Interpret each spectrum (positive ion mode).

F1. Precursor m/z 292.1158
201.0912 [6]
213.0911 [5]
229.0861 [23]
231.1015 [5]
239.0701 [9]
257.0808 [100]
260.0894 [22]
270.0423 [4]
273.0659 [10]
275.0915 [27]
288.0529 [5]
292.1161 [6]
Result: The ion is C13H19NNaO5+. A better scan would help confirm this. RT 4.1 min.

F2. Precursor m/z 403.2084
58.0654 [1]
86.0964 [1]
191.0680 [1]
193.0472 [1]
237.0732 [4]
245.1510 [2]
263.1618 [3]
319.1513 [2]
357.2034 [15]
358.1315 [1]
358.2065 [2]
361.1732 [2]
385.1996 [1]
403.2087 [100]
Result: Ion C21H32NaO6+, likely [M+Na]+ of C21H32O6; structure open. RT 4.1 min.
Peaks:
191.0680 = C9H12NaO3+
193.0472 = C8H10NaO4+
237.0732 = C10H14NaO5+
245.1510 = C14H22NaO2+
263.1618 = C14H24NaO3+
319.1513 = C16H24NaO5+ (C5H8O lost)
357.2034 = C20H30NaO4+ (CH2O2 lost)
385.1996 = C21H30NaO5+ (H2O lost)
403.2087 = C21H32NaO6+ precursor

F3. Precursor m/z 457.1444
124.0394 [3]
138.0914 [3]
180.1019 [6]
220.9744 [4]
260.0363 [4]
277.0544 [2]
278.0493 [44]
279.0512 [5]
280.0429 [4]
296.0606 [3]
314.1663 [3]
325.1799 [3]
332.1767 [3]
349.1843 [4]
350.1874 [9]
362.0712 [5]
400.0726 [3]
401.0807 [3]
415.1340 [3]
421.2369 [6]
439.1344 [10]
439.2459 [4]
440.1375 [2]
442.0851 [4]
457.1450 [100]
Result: Precursor loses H2O to 439.1344. By mass alone: 138.0914 C8H12NO+, 124.0394 C6H6NO2+. Formula: undetermined. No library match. RT 4.1 min.

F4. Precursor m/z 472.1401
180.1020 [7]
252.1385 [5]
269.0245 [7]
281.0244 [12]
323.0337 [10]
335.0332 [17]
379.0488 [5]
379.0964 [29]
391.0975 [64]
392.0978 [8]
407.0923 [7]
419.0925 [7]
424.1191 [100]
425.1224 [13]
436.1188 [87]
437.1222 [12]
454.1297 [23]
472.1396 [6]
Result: Precursor loses H2O to 454.1297, 2 H2O to 436.1188. Formula: undetermined. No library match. RT 4.1 min.

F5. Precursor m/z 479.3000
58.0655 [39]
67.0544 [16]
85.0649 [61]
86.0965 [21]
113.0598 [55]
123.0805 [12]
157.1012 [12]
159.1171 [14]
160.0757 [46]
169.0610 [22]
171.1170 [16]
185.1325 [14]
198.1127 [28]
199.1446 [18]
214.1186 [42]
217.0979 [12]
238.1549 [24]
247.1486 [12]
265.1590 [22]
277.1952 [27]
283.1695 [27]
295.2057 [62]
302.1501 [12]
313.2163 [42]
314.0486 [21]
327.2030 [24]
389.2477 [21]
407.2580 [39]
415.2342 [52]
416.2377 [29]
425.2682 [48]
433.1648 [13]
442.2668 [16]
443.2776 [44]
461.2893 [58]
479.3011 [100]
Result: Precursor loses H2O to 461.2893, 3 H2O to 425.2682. By mass alone: 171.1170 C13H15+, 169.0610 C7H9N2O3+, 159.1171 C12H15+, 157.1012 C12H13+, 123.0805 C8H11O+, 113.0598 C6H9O2+, 86.0965 C5H12N+, 85.0649 C5H9O+, 67.0544 C5H7+, 58.0655 C3H8N+. Commonly read as 86.0965 (leucine or isoleucine immonium), though other structures fit. Formula: undetermined. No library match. RT 4.1 min.

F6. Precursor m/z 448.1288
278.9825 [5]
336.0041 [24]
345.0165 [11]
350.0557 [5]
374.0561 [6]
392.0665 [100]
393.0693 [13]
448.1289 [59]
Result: Reads as metal adduct ion. RT 4.1 min.

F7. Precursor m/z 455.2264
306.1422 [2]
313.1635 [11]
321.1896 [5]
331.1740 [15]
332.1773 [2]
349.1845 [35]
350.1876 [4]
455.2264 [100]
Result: [M+Na]+ of C22H32N4O5; a weak lead is CC(C)CC1NC(=O)C(C)N(C)C(=O)CNC(=O)C(C(O)c2ccccc2)N(C)C1=O or something close to it. RT 4.1 min.
Peaks:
306.1422 = C13H21N3NaO4+
313.1635 = C15H22N4NaO2+
321.1896 = C14H26N4NaO3+
331.1740 = C15H24N4NaO3+
349.1845 = C15H26N4NaO4+
455.2264 = C22H32N4NaO5+ precursor
Chance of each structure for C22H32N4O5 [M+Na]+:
52% CC(C)CC1NC(=O)C(C)N(C)C(=O)CNC(=O)C(C(O)c2ccccc2)N(C)C1=O
48% none of these

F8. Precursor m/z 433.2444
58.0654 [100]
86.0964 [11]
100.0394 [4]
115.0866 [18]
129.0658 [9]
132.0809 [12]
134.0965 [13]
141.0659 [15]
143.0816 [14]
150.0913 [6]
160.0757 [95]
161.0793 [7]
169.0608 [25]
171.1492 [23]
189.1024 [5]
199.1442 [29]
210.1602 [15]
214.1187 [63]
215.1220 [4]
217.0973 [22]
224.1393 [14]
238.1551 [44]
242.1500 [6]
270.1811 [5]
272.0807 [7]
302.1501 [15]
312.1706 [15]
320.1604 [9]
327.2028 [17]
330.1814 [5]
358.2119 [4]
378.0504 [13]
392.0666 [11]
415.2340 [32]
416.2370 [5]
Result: [M+H]+ of C22H32N4O5; a weak lead is CC(C)CC1NC(=O)C(C)N(C)C(=O)CNC(=O)C(C(O)c2ccccc2)N(C)C1=O or something close to it. Class: Carboxylic acids and derivatives. RT 4.1 min.
Peaks:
58.0654 = C3H8N+
86.0964 = C5H12N+
100.0394 = C4H6NO2+
115.0866 = C5H11N2O+
129.0658 = C5H9N2O2+
132.0809 = C9H10N+
134.0965 = C9H12N+
141.0659 = C6H9N2O2+
143.0816 = C6H11N2O2+
150.0913 = C9H12NO+
160.0757 = C10H10NO+
169.0608 = C7H9N2O3+
171.1492 = C9H19N2O+
189.1024 = C11H13N2O+
199.1442 = C10H19N2O2+
210.1602 = C11H20N3O+
214.1187 = C9H16N3O3+
217.0973 = C12H13N2O2+
224.1393 = C11H18N3O2+
238.1551 = C12H20N3O2+
242.1500 = C11H20N3O3+
270.1811 = C13H24N3O3+
302.1501 = C16H20N3O3+
312.1706 = C18H22N3O2+
320.1604 = C16H22N3O4+
327.2028 = C15H27N4O4+
330.1814 = C18H24N3O3+
358.2119 = C20H28N3O3+ (C2H5NO2 lost)
415.2340 = C22H31N4O4+ (H2O lost)
Chance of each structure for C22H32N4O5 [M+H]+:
66% CC(C)CC1NC(=O)C(C)N(C)C(=O)CNC(=O)C(C(O)c2ccccc2)N(C)C1=O
34% none of these

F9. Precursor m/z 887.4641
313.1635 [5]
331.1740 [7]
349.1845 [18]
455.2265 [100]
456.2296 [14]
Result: [2M+Na]+ of C22H32N4O5; a weak lead is CC(C)CC1NC(=O)C(C)N(C)C(=O)CNC(=O)C(C(O)c2ccccc2)N(C)C1=O or something close to it. Class: Carboxylic acids and derivatives. Another ion of the same compound would help confirm this. RT 4.2 min.
Peaks:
313.1635 = C15H22N4NaO2+
331.1740 = C15H24N4NaO3+

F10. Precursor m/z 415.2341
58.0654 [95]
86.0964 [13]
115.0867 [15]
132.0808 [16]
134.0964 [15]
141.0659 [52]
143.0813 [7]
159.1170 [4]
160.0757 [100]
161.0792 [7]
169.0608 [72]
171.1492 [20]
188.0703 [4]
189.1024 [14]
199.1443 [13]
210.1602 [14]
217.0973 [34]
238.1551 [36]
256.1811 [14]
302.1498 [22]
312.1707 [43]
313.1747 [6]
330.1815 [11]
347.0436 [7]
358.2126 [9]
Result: [M+H]+ of C22H30N4O4; a weak lead is Tentoxin, CC(C)CC1NC(=O)C(C)N(C)C(=O)CNC(=O)C(=Cc2ccccc2)N(C)C1=O or something close to it. RT 4.2 min.
Peaks:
58.0654 = C3H8N+
86.0964 = C5H12N+
115.0867 = C5H11N2O+
132.0808 = C9H10N+
134.0964 = C9H12N+
141.0659 = C6H9N2O2+
143.0813 = C6H11N2O2+
159.1170 = C12H15+
160.0757 = C10H10NO+
169.0608 = C7H9N2O3+
171.1492 = C9H19N2O+
188.0703 = C11H10NO2+
189.1024 = C11H13N2O+
199.1443 = C10H19N2O2+
210.1602 = C11H20N3O+
217.0973 = C12H13N2O2+
238.1551 = C12H20N3O2+
256.1811 = C16H22N3+
302.1498 = C16H20N3O3+
312.1707 = C18H22N3O2+
330.1815 = C18H24N3O3+ (C4H7NO lost)
358.2126 = C20H28N3O3+ (C2H3NO lost)
Chance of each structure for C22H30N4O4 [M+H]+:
67% Tentoxin, CC(C)CC1NC(=O)C(C)N(C)C(=O)CNC(=O)C(=Cc2ccccc2)N(C)C1=O
33% none of these

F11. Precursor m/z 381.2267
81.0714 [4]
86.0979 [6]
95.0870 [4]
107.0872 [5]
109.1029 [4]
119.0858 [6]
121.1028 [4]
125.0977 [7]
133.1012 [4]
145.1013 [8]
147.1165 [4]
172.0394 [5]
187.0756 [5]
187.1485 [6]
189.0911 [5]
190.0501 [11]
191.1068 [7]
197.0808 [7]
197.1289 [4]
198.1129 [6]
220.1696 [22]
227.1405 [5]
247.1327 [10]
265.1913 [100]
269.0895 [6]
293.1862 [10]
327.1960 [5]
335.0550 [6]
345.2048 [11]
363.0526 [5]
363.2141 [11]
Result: Tentative composition C21H33O6+. A better scan would help confirm this. Some main peaks are unassigned, so the spectrum may be mixed. RT 4.2 min.

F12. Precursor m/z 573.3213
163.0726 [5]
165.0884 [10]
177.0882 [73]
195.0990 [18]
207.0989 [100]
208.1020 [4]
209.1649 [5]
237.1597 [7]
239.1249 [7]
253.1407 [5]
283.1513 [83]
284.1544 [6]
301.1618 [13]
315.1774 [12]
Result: Tentative composition C36H45O6+. Another ion of the same compound would help confirm this. Some main peaks are unassigned, so the spectrum may be mixed. RT 4.2 min.

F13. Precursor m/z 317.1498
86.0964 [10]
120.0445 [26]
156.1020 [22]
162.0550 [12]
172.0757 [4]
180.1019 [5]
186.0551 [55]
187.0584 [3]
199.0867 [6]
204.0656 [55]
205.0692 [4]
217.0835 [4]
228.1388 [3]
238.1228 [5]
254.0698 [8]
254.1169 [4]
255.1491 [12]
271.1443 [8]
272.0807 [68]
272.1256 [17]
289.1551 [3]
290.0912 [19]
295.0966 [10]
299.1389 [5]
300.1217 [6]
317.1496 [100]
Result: Ion C17H21N2O4+, likely [M+H]+ of C17H20N2O4; structure open. RT 4.2 min.
Peaks:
86.0964 = C5H12N+
120.0445 = C7H6NO+
156.1020 = C8H14NO2+
162.0550 = C9H8NO2+
172.0757 = C11H10NO+
180.1019 = C10H14NO2+
186.0551 = C11H8NO2+
199.0867 = C12H11N2O+
204.0656 = C11H10NO3+
228.1388 = C15H18NO+ (C2H3NO3 lost)
238.1228 = C16H16NO+ (CH5NO3 lost)
254.1169 = C16H16NO2+ (CH5NO2 lost)
255.1491 = C16H19N2O+ (CH2O3 lost)
271.1443 = C16H19N2O2+ (CH2O2 lost)
289.1551 = C16H21N2O3+ (CO lost)
299.1389 = C17H19N2O3+ (H2O lost)
317.1496 = C17H21N2O4+ precursor

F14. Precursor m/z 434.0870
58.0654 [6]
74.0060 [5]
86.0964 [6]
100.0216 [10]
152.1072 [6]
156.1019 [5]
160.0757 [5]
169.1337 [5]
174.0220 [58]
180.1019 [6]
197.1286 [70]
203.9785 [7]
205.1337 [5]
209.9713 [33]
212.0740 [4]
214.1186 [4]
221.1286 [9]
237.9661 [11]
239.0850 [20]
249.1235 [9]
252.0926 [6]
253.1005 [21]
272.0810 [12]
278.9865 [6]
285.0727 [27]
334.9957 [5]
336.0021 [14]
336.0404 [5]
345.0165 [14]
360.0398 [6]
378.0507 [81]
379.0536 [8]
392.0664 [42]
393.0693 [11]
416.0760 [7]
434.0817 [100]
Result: By mass alone: 169.1337 C9H17N2O+, 156.1019 C8H14NO2+, 152.1072 C9H14NO+, 86.0964 C5H12N+, 58.0654 C3H8N+. Formula: undetermined. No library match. RT 4.2 min.

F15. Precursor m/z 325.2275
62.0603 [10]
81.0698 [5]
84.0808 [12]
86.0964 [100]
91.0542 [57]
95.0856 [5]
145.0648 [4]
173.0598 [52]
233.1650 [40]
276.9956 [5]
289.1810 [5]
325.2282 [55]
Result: [M]+ of C21H29N2O, probably Denatonium, CC[N+](CC)(CC(=O)Nc1c(C)cccc1C)Cc1ccccc1. RT 4.3 min.
Peaks:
62.0603 = C2H8NO+
81.0698 = C6H9+
84.0808 = C5H10N+
86.0964 = C5H12N+
91.0542 = C7H7+ benzyl/tropylium
95.0856 = C7H11+
145.0648 = C10H9O+
233.1650 = C14H21N2O+ (C7H8 lost)
325.2282 = C21H29N2O+ precursor
Chance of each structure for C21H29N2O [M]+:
85% Denatonium, CC[N+](CC)(CC(=O)Nc1c(C)cccc1C)Cc1ccccc1
15% none of these

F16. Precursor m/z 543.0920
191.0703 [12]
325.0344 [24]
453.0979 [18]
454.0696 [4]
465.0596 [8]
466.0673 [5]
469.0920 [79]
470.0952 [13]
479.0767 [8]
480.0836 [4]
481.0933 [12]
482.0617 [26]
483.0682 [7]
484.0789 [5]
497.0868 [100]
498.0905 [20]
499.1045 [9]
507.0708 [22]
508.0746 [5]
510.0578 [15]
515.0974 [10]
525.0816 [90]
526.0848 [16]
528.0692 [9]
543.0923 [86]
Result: Ion C29H19O11+, likely [M+H]+ of C29H18O11; structure open. RT 4.3 min.
Peaks:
325.0344 = C17H9O7+
453.0979 = C27H17O7+ (C2H2O4 lost)
469.0920 = C27H17O8+ (C2H2O3 lost)
479.0767 = C28H15O8+ (CH2O2 + H2O lost)
481.0933 = C28H17O8+ (CH2O3 lost)
497.0868 = C28H17O9+ (CH2O2 lost)
507.0708 = C29H15O9+ (2 H2O lost)
515.0974 = C28H19O10+ (CO lost)
525.0816 = C29H17O10+ (H2O lost)
543.0923 = C29H19O11+ precursor

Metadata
Organism or sample type: Alternaria
MS platform: Q Exactive
Time: 3 weeks
Method: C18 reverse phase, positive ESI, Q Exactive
Material: fungal culture extract
Extract: ethyl acetate
Project: Chemical and Genetic Fungal Diversity
